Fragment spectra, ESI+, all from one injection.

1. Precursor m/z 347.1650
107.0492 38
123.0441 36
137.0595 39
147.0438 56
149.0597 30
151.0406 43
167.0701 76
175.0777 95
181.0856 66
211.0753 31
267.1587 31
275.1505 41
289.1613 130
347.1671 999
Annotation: Low-mass fragments fit 123.0441 C7H7O2+, 107.0492 C7H7O+. Formula: undetermined. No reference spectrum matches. Retention time: 135 s.

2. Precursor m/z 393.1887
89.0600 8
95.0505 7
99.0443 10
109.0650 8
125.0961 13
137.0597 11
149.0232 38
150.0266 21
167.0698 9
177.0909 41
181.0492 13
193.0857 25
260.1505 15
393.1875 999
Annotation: Ion formula probably C19H30NaO7+. A better scan would help confirm this. Retention time: 158 s.

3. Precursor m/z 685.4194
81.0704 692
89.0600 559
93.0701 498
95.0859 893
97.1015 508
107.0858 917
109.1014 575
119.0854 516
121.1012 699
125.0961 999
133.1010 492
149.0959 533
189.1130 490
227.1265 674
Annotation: Low-mass fragments fit 121.1012 C9H13+, 107.0858 C8H11+, 95.0859 C7H11+. Formula: undetermined. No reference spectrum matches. Retention time: 308 s.

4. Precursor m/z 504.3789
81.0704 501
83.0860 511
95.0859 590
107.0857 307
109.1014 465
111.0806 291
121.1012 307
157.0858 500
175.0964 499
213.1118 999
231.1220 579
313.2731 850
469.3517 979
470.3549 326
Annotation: Low-mass fragments fit 95.0859 C7H11+, 83.0860 C6H11+, 81.0704 C6H9+. Formula: undetermined. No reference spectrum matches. Retention time: 350 s.

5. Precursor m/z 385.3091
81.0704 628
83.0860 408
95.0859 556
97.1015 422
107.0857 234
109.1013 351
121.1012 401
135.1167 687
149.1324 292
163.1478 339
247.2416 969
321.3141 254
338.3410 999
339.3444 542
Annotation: Fragments: 247.2416 C18H31+, 135.1167 C10H15+, 97.1015 C7H13+, 95.0859 C7H11+, 83.0860 C6H11+, 81.0704 C6H9+. Ion formula probably C26H41O2+. Retention time: 351 s.

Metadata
Listed for the study as a whole: Homo sapiens, environmental samples
MS platform: Orbitrap (Q-Exactive)
Preparation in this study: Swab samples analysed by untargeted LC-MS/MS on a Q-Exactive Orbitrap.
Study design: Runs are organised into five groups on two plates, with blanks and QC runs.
Material: swab
